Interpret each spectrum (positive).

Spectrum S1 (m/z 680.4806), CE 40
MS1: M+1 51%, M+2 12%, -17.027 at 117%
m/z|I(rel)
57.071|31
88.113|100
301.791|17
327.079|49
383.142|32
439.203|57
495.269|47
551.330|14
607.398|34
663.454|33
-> Ion formula probably C42H67NO4P+. It comes off at 462 s.

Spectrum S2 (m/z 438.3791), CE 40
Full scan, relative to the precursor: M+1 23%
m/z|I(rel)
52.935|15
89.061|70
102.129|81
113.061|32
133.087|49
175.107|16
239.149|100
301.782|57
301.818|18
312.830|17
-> Ion formula probably C23H52NO6+. This scan alone may not settle the call. It comes off at 462 s.

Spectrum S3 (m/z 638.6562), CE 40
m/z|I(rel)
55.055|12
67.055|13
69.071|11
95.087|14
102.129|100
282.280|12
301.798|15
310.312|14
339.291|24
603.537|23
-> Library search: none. Candidate ion formulas, none certain: C40H84N3O2+, score 0.30. Fragments with one fitting formula: 102.129 C6H16N+, 95.087 C7H11+. The spectrum may be mixed. It comes off at 462 s.

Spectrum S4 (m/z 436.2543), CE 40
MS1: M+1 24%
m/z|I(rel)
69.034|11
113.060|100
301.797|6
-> [M+NH4]+ of C20H34O9; a weak lead is C=C(C)C(=O)OCCOCCOCCOCCOCCOCCOC(=O)C(=C)C or something close to it. It comes off at 462 s.
Ranked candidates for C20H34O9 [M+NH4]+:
C=C(C)C(=O)OCCOCCOCCOCCOCCOCCOC(=O)C(=C)C (30%)
not listed (70%)
Assigned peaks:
m/z 69.034 C4H5O+
m/z 113.060 C6H9O2+

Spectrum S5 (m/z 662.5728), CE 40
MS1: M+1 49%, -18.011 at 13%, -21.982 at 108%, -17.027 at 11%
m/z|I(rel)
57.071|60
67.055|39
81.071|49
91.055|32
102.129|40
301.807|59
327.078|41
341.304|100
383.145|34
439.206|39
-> Ion formula C41H76NO5+; adduct and structure open. This scan alone may not settle the call. It comes off at 462 s.

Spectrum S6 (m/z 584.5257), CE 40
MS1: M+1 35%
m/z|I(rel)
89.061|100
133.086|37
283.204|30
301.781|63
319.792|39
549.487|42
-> Ion formula probably C35H70NO5+. It comes off at 463 s.

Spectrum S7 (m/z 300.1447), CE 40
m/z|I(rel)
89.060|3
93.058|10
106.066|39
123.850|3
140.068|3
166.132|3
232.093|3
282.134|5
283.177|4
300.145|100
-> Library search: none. Candidate ion formulas, none certain: C14H22NO6+, score 0.78. If right, neutral C14H21NO6, [M+H]+. Under C14H22NO6+: fragments: 106.066 C7H8N+, 89.060 C4H9O2+. It comes off at 463 s.

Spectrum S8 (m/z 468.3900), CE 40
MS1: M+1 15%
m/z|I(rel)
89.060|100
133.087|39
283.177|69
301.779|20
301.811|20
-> [M+NH4]+ of C24H50O7; a weak lead is Hexaethylene glycol monododecyl ether, CCCCCCCCCCCCOCCOCCOCCOCCOCCOCCO or something close to it. It comes off at 463 s.
Ranked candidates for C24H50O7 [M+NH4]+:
Hexaethylene glycol monododecyl ether, CCCCCCCCCCCCOCCOCCOCCOCCOCCOCCO (37%)
not listed (63%)
Assigned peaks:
m/z 283.177 C12H27O7+ (C12H27N lost)

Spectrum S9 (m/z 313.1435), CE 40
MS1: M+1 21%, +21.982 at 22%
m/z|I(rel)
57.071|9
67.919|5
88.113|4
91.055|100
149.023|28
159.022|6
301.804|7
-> [M+H]+ of C19H20O4; probably Benzyl butyl phthalate, CCCCOC(=O)c1ccccc1C(=O)OCc1ccccc1 or a near isomer. It comes off at 463 s.
Ranked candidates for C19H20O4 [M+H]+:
Benzyl butyl phthalate, CCCCOC(=O)c1ccccc1C(=O)OCc1ccccc1 (81%)
not listed (19%)
Assigned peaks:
m/z 57.071 C4H9+
m/z 91.055 C7H7+
m/z 149.023 C8H5O3+ (C11H16O lost)

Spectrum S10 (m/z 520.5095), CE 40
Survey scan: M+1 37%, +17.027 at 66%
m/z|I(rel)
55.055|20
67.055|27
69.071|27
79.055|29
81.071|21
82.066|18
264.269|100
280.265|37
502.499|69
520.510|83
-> Ion formula C34H66NO2+; adduct and structure open. It comes off at 463 s.
Assigned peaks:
m/z 55.055 C4H7+
m/z 67.055 C5H7+
m/z 69.071 C5H9+
m/z 79.055 C6H7+
m/z 81.071 C6H9+
m/z 82.066 C5H8N+
m/z 280.265 C18H34NO+
m/z 520.510 C34H66NO2+ precursor

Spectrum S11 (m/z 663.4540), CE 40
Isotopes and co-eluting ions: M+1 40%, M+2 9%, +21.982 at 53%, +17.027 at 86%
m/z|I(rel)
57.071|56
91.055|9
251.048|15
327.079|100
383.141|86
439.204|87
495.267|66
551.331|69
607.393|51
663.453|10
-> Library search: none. No formula scored well. Fragments with one fitting formula: 91.055 C7H7+. It comes off at 463 s.

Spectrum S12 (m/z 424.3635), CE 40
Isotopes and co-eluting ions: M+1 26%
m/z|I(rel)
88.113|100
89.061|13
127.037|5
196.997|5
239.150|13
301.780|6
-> Ion formula probably C22H50NO6+. Likely class: Organooxygen compounds. It comes off at 463 s.
Assigned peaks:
m/z 239.150 C10H23O6+ (C12H27N lost)

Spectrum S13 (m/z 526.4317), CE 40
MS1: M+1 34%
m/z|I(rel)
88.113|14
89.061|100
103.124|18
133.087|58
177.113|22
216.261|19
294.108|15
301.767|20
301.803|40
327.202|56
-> C27H60NO8+; most likely C27H56O8 as [M+NH4]+. No structure assigned. It comes off at 464 s.
Ranked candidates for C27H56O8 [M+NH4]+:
CCCCCCCCCCCCCOCCOCCOCCOCCOCCOCCOCCO (26%)
CCCCCCCCCCCC(C)OCCOCCOCCOCCOCCOCCOCCO (in silico) (6%)
not listed (68%)
Assigned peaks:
m/z 327.202 C14H31O8+ (C13H29N lost)

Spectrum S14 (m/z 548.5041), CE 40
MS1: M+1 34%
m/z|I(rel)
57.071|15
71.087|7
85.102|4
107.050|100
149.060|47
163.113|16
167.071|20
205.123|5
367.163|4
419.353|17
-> [M+NH4]+ of C35H62O3; probably Irganox 1076, CCCCCCCCCCCCCCCCCCOC(=O)CCc1cc(C(C)(C)C)c(O)c(C(C)(C)C)c1 or a near isomer. Likely class: Fatty Acyls. It comes off at 465 s.
Ranked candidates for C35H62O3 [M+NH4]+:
Irganox 1076, CCCCCCCCCCCCCCCCCCOC(=O)CCc1cc(C(C)(C)C)c(O)c(C(C)(C)C)c1 (82%)
not listed (18%)
Assigned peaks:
m/z 57.071 C4H9+
m/z 71.087 C5H11+
m/z 107.050 C7H7O+
m/z 149.060 C9H9O2+
m/z 163.113 C11H15O+
m/z 167.071 C9H11O3+
m/z 205.123 C13H17O2+

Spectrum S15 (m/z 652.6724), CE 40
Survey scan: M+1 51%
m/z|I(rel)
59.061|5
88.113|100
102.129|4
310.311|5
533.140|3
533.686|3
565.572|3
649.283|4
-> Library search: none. Candidate ion formulas, none certain: C41H86N3O2+, score 0.22. Fragments with one fitting formula: 88.113 C5H14N+. It comes off at 465 s.

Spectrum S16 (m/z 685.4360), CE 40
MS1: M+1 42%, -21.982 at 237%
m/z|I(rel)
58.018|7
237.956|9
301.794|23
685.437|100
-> Ion formula C42H63NaO4P+; adduct and structure open. Another ion of the same compound would help confirm this. It comes off at 465 s.

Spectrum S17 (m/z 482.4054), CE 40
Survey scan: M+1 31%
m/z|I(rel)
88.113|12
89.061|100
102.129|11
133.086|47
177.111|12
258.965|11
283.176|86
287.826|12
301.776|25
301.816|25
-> C25H56NO7+; most likely C25H52O7 as [M+NH4]+. No structure assigned. It comes off at 465 s.

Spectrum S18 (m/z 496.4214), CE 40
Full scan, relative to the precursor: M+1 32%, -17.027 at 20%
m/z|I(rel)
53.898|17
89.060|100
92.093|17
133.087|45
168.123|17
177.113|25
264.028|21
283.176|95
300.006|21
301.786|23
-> C26H58NO7+; most likely C26H54O7 as [M+NH4]+. No structure assigned. It comes off at 466 s.
Ranked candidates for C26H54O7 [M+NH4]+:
3,6,9,12,15,18-Hexaoxadotriacontan-1-ol, CCCCCCCCCCCCCCOCCOCCOCCOCCOCCOCCO (30%)
CCCCCCCCCCCCC(C)OCCOCCOCCOCCOCCOCCO (in silico) (7%)
not listed (63%)
Assigned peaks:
m/z 283.176 C12H27O7+

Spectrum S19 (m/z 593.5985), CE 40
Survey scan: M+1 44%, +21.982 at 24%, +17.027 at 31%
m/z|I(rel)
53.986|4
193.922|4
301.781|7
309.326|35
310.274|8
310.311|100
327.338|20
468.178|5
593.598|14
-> Ion formula C38H77N2O2+; adduct and structure open. This scan alone may not settle the call. It comes off at 466 s.

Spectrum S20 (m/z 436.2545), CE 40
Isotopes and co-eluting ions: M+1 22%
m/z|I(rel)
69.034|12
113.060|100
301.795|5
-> [M+NH4]+ of C20H34O9; a weak lead is C=C(C)C(=O)OCCOCCOCCOCCOCCOCCOC(=O)C(=C)C or something close to it. It comes off at 466 s.
Ranked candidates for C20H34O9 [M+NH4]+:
C=C(C)C(=O)OCCOCCOCCOCCOCCOCCOC(=O)C(=C)C (30%)
not listed (70%)
Assigned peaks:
m/z 69.034 C4H5O+
m/z 113.060 C6H9O2+

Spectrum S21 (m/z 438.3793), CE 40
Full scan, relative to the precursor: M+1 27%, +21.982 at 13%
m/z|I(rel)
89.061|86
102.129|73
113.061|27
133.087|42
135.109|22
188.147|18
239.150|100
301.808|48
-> Ion formula probably C23H52NO6+. It comes off at 467 s.
Assigned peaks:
m/z 113.061 C6H9O2+
m/z 239.150 C10H23O6+ (C13H29N lost)

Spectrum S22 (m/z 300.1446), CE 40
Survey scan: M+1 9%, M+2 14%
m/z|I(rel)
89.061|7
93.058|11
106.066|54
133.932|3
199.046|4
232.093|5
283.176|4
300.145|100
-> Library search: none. Candidate ion formulas, none certain: C14H22NO6+, score 0.66. Under C14H22NO6+: fragments: 106.066 C7H8N+, 89.061 C4H9O2+. It comes off at 467 s.

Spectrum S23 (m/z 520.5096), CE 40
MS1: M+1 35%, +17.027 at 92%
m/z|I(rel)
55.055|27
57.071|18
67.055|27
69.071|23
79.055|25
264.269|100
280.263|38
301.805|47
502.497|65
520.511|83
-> Ion formula C34H66NO2+; adduct and structure open. It comes off at 468 s.

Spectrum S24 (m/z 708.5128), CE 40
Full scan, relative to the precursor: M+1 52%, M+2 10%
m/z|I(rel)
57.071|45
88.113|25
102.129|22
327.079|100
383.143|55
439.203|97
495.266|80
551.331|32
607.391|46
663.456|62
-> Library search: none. No formula scored well. Fragments with one fitting formula: 102.129 C6H16N+, 88.113 C5H14N+. It comes off at 468 s.

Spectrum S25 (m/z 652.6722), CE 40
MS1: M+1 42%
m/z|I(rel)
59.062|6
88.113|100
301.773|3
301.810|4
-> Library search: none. Candidate ion formulas, none certain: C41H86N3O2+, score 0.27. Fragments with one fitting formula: 88.113 C5H14N+. It comes off at 469 s.

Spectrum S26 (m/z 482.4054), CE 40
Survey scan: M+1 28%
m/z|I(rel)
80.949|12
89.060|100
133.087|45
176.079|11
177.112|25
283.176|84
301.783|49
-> C25H56NO7+; most likely C25H52O7 as [M+NH4]+. No structure assigned. It comes off at 470 s.

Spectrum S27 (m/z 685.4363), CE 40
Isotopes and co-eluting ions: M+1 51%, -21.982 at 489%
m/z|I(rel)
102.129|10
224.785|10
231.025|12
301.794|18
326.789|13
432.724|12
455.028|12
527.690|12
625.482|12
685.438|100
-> Ion formula C42H63NaO4P+; adduct and structure open. Another ion of the same compound would help confirm this. It comes off at 470 s.

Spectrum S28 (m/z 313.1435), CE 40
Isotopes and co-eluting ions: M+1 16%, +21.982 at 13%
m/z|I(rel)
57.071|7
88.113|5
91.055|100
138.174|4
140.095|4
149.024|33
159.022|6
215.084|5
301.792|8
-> [M+H]+ of C19H20O4; probably Benzyl butyl phthalate, CCCCOC(=O)c1ccccc1C(=O)OCc1ccccc1 or a near isomer. It comes off at 470 s.
Ranked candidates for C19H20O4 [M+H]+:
Benzyl butyl phthalate, CCCCOC(=O)c1ccccc1C(=O)OCc1ccccc1 (81%)
not listed (19%)
Assigned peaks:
m/z 57.071 C4H9+
m/z 91.055 C7H7+
m/z 149.024 C8H5O3+ (C11H16O lost)

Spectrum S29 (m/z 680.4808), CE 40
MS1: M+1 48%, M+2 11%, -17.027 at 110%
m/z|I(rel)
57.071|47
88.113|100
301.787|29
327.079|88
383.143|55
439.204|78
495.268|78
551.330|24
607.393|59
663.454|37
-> Ion formula probably C42H67NO4P+. It comes off at 470 s.
Assigned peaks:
m/z 57.071 C4H9+
m/z 383.143 C22H24O4P+
m/z 495.268 C30H40O4P+ (C12H27N lost)
m/z 551.330 C34H48O4P+ (C8H19N lost)

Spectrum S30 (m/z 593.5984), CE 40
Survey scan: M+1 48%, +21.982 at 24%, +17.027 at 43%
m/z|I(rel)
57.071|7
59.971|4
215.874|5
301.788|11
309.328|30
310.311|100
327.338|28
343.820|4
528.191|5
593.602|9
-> Ion formula C38H77N2O2+; adduct and structure open. It comes off at 471 s.

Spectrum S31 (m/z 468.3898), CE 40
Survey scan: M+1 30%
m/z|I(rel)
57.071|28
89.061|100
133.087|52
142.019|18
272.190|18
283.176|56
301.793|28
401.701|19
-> [M+NH4]+ of C24H50O7; a weak lead is Hexaethylene glycol monododecyl ether, CCCCCCCCCCCCOCCOCCOCCOCCOCCOCCO or something close to it. This scan alone may not settle the call. It comes off at 471 s.
Ranked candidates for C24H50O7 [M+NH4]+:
Hexaethylene glycol monododecyl ether, CCCCCCCCCCCCOCCOCCOCCOCCOCCOCCO (27%)
not listed (73%)
Assigned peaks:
m/z 57.071 C4H9+

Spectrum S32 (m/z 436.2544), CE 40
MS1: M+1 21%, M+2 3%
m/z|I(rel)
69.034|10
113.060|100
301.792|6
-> [M+NH4]+ of C20H34O9; a weak lead is C=C(C)C(=O)OCCOCCOCCOCCOCCOCCOC(=O)C(=C)C or something close to it. It comes off at 471 s.
Ranked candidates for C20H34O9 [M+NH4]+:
C=C(C)C(=O)OCCOCCOCCOCCOCCOCCOC(=O)C(=C)C (30%)
not listed (70%)
Assigned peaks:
m/z 69.034 C4H5O+
m/z 113.060 C6H9O2+

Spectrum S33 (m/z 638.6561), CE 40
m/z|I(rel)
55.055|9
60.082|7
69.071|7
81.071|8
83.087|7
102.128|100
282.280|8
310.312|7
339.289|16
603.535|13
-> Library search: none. Candidate ion formulas, none certain: C40H84N3O2+, score 0.34. Fragments with one fitting formula: 102.128 C6H16N+, 83.087 C6H11+, 81.071 C6H9+. The spectrum may be mixed. It comes off at 471 s.

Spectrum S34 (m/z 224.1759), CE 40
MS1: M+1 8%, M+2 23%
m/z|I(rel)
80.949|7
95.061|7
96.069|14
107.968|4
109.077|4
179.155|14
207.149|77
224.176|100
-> Ion formula probably C12H22N3O+. This spectrum alone may not be enough to confirm it. It comes off at 471 s.

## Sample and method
Acquired on: Thermo Q Exactive HF hybrid Orbitrap
Run type: blank
Study: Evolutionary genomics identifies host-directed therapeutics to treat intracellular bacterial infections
